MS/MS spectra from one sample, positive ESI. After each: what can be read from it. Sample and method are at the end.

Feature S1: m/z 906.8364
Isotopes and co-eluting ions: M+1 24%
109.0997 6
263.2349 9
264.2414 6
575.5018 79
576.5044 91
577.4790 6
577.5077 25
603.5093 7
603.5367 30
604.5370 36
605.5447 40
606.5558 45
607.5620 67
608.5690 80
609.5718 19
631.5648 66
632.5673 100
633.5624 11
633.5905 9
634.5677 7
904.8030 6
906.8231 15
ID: Composition C57H110NO6+; not identified further. The selected precursor is its M+2 isotope peak. RT = 588 s Energy setting: 20.

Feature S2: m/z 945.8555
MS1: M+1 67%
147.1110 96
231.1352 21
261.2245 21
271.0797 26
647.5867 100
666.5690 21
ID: Composition C59H113N2O6+; not identified further. Another ion of the same compound would help confirm this. RT = 588 s Energy setting: 20.

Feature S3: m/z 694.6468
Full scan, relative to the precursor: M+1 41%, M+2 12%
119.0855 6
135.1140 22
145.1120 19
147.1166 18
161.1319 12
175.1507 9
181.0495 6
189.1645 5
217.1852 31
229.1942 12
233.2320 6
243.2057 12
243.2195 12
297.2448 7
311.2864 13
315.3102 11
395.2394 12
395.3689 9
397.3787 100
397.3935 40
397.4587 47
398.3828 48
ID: Main product ions: 229.1942 C17H25+, 161.1319 C12H17+, 147.1166 C11H15+. Composition C47H84NO2+; not identified further. Much of the strong signal is not assigned to this ion. RT = 588 s Energy setting: 20.

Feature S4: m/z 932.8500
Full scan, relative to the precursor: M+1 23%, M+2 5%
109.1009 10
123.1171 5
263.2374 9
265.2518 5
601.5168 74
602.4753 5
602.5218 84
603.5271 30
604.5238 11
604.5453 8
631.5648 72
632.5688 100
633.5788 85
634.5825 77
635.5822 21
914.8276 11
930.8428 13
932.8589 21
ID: Composition C59H112NO6+; not identified further. The selected precursor is its M+2 isotope peak. RT = 589 s Energy setting: 20.

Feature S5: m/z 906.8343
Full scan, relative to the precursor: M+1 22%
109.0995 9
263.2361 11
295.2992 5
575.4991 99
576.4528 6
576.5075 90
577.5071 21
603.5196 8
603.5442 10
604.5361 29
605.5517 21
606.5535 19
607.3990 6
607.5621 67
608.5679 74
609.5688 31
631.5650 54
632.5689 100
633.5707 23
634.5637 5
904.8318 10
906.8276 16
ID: Composition C57H110NO6+; not identified further. Class: Glycerolipids. The selected precursor is its M+2 isotope peak. RT = 589 s Energy setting: 20.

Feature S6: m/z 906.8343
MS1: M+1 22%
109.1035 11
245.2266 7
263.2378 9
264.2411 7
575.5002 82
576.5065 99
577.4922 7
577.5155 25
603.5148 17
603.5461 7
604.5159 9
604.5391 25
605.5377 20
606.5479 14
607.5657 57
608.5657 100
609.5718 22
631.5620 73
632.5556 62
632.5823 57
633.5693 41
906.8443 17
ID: Best ion formula, uncertain: C57H110NO6+. Class: Glycerolipids. The selected precursor is its M+2 isotope peak. RT = 590 s Energy setting: 20.

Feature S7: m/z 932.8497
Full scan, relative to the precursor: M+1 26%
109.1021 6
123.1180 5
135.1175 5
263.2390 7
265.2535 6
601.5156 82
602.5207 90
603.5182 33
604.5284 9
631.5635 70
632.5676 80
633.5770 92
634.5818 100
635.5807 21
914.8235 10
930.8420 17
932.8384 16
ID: Composition C59H112NO6+; not identified further. Class: Glycerolipids. The selected precursor is its M+2 isotope peak. RT = 591 s Energy setting: 20.

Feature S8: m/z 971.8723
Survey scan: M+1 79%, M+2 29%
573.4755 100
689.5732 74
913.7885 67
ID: Best ion formula, uncertain: C61H115N2O6+. Another ion of the same compound would help confirm this. RT = 591 s Energy setting: 20.

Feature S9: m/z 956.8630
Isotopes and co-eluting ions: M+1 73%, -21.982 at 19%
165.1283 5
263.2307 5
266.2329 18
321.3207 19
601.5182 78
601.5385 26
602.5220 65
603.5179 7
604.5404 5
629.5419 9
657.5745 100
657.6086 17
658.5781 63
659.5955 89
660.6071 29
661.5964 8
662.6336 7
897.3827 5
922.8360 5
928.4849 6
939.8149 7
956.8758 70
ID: Fragments: 659.5955 C43H79O4+, 658.5781 C42H76NO4+, 601.5182 C39H69O4+. Composition C61H114NO6+; not identified further. Class: Glycerolipids. RT = 591 s Energy setting: 20.

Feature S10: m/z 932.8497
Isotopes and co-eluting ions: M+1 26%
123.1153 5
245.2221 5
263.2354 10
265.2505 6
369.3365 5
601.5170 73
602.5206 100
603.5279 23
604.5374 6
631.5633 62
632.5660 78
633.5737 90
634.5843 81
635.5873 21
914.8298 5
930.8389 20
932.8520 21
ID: Composition C59H112NO6+; not identified further. Class: Glycerolipids. The selected precursor is its M+2 isotope peak. RT = 592 s Energy setting: 20.

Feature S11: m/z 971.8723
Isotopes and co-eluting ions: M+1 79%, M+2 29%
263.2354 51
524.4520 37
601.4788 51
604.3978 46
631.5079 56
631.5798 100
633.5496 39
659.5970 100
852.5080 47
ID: Best ion formula, uncertain: C61H115N2O6+. Another ion of the same compound would help confirm this. RT = 592 s Energy setting: 20.

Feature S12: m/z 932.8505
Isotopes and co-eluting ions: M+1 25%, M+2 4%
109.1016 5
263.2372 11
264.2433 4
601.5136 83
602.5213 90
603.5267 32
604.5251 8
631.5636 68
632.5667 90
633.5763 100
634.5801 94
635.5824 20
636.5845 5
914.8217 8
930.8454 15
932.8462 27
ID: Composition C59H112NO6+; not identified further. The selected precursor is its M+2 isotope peak. RT = 592 s Energy setting: 20.

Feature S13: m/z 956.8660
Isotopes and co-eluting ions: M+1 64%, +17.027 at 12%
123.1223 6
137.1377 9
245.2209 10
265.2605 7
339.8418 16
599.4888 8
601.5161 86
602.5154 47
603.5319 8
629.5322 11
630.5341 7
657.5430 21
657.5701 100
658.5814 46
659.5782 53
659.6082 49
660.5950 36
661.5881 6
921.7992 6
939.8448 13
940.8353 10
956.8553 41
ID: Composition C61H114NO6+; not identified further. Class: Glycerolipids. A better scan would help confirm this. RT = 593 s Energy setting: 20.

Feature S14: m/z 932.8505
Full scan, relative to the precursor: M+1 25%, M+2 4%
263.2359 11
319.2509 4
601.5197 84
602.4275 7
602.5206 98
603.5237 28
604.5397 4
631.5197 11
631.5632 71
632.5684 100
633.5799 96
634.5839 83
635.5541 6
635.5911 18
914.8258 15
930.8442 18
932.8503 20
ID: Composition C59H112NO6+; not identified further. The selected precursor is its M+2 isotope peak. RT = 593 s Energy setting: 20.

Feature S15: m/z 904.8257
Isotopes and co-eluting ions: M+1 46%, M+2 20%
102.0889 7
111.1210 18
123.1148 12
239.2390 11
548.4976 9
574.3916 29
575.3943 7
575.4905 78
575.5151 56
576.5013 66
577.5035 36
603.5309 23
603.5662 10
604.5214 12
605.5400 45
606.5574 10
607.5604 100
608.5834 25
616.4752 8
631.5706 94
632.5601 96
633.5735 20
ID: Fragment formulas: 632.5601 C40H74NO4+, 631.5706 C41H75O4+. Composition C57H110NO6+; not identified further. Class: Glycerolipids. RT = 594 s Energy setting: 20.

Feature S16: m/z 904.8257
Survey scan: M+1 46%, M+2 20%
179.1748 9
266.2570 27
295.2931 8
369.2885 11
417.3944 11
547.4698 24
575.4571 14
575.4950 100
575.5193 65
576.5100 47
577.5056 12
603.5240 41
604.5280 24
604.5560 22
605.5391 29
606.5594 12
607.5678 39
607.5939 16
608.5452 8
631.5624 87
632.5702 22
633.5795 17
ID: Main product ions: 633.5795 C41H77O4+, 631.5624 C41H75O4+, 607.5678 C39H75O4+, 604.5280 C38H70NO4+, 547.4698 C35H63O4+, 417.3944 C25H53O4+. Best ion formula, uncertain: C57H110NO6+. RT = 594 s Energy setting: 20.

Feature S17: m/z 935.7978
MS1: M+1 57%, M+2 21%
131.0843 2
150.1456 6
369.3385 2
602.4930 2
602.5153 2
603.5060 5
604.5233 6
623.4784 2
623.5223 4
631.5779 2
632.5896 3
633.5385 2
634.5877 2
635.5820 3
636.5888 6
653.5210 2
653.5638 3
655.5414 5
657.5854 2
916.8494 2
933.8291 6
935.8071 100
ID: Composition C59H108NaO6+; not identified further. Another ion of the same compound would help confirm this. RT = 595 s Energy setting: 20.

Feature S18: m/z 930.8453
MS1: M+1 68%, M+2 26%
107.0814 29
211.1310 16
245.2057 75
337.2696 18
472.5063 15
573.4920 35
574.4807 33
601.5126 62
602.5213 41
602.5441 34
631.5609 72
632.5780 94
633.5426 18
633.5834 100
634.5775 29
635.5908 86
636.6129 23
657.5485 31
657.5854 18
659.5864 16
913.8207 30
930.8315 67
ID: Composition C59H112NO6+; not identified further. A better scan would help confirm this. RT = 598 s Energy setting: 20.

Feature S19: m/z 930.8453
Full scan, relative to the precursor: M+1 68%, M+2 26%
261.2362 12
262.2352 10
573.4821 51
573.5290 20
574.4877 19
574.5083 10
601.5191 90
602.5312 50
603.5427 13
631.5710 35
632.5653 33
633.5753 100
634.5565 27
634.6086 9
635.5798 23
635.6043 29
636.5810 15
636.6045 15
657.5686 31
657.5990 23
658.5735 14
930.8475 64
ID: Composition C59H112NO6+; not identified further. Class: Glycerolipids. RT = 598 s Energy setting: 20.

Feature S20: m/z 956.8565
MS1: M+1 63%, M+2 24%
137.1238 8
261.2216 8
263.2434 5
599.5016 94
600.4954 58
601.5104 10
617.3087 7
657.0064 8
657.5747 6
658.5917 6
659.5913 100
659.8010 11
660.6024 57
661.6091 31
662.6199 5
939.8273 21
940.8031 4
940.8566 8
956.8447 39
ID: Composition C61H114NO6+; not identified further. Class: Glycerolipids. RT = 603 s Energy setting: 20.

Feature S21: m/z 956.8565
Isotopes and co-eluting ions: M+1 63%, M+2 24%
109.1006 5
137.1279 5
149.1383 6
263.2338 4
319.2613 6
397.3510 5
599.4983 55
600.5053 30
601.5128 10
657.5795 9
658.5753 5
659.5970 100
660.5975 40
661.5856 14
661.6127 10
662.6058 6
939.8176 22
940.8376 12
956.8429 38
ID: Composition C61H114NO6+; not identified further. Class: Glycerolipids. A better scan would help confirm this. RT = 603 s Energy setting: 20.

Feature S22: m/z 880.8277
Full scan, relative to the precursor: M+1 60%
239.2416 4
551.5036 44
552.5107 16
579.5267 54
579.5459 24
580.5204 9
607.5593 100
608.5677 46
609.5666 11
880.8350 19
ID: Best ion formula, uncertain: C55H110NO6+. RT = 603 s Energy setting: 20.

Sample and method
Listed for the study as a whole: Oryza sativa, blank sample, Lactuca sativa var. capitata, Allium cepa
Acquired on: Waters Xevo G2 Q-Tof
Run details: organism: Oryza sativa; cultivar: Kasalath; tissue: caryopsis; bio material: MAFF:JP205306; biomaterial provider: NARO Genebank
Dataset: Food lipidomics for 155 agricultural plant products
